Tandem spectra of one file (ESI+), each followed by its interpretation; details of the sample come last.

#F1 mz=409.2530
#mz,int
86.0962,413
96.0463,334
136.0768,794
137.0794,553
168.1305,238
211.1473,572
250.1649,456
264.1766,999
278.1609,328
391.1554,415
Tentative composition C21H34N3O5+. The selected precursor is its M+1 isotope peak. Elutes at 739 s.

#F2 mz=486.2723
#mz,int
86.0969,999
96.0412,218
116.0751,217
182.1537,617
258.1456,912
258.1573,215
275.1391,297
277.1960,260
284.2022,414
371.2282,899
Small ions: 86.0969 C5H12N+. No formula scored well. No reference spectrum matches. Elutes at 744 s.

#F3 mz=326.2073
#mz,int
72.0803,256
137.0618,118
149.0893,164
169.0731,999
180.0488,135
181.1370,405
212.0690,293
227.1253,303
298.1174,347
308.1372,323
Small ions: 72.0803 C4H10N+. No formula scored well. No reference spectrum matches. Elutes at 738 s.

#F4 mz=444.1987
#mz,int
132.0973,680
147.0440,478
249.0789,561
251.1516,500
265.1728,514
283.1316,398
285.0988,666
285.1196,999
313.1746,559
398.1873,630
No formula scored well. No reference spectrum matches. Elutes at 738 s.

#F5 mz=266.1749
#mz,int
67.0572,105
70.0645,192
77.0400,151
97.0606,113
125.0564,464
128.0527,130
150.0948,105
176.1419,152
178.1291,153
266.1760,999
C15H24NO3+; most likely C15H23NO3 as [M+H]+. No structure assigned. Elutes at 746 s.

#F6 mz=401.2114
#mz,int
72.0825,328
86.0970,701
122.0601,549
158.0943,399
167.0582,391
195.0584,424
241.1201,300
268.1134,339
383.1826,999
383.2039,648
Neutral losses: H2O to 383.2039. Small ions: 86.0970 C5H12N+. No formula scored well. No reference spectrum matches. Elutes at 736 s.

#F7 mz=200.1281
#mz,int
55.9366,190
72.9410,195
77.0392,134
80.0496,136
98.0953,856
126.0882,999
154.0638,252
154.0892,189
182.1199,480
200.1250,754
Small ions: 80.0496 C5H6N+. No formula scored well. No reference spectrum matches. Elutes at 742 s.

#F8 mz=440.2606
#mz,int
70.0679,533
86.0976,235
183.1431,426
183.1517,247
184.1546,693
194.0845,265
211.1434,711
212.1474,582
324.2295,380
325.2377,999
Small ions: 86.0976 C5H12N+. No formula scored well. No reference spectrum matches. Elutes at 744 s.

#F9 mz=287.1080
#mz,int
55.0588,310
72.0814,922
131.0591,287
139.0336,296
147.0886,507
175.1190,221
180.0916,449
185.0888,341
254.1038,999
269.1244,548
Small ions: 72.0814 C4H10N+. No formula scored well. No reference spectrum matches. Elutes at 735 s.

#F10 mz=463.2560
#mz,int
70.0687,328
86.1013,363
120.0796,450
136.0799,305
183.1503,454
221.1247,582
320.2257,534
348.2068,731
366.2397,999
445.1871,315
No formula scored well. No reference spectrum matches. Elutes at 737 s.

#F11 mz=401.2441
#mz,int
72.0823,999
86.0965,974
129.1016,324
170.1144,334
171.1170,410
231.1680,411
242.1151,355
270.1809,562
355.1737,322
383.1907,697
Small ions: 171.1170 C13H15+, 86.0965 C5H12N+. No formula scored well. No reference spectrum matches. Elutes at 742 s.

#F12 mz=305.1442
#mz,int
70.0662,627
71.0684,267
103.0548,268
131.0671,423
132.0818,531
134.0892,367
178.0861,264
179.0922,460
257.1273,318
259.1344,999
Small ions: 132.0818 C9H10N+, 103.0548 C8H7+, 70.0662 C4H8N+. No formula scored well. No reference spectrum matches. Elutes at 740 s.

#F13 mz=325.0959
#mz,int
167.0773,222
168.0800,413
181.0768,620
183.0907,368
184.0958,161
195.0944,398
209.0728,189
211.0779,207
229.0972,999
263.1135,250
Ranked ion formulas (unconfirmed): C13H17N4O4S+ 0.38. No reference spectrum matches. Elutes at 734 s.

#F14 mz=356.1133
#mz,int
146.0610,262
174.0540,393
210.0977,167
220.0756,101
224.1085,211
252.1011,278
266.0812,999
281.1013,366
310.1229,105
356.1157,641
C19H18NO6+; most likely C19H17NO6 as [M+H]+. No structure assigned. Elutes at 735 s.
Peak formulas, by exact mass: 146.0610: C9H8NO+ | 174.0540: C10H8NO2+ | 220.0756: C15H10NO+ | 224.1085: C15H14NO+ | 252.1011: C16H14NO2+ | 266.0812: C16H12NO3+ | 356.1157: C19H18NO6+ precursor

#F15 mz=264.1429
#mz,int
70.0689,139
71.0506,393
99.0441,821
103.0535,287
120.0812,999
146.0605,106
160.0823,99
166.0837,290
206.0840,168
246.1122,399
Tentative composition C14H19N2O3+. The selected precursor is its M+1 isotope peak. Elutes at 738 s.

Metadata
Source given for the study: vinegar
Mass spectrometer: Agilent 5977B,  TripleTOF5600
Run details: material: commercial vinegar
Title: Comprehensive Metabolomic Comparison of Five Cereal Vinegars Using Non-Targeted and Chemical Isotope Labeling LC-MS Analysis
Tags: GC-MS, LC-MS
Repository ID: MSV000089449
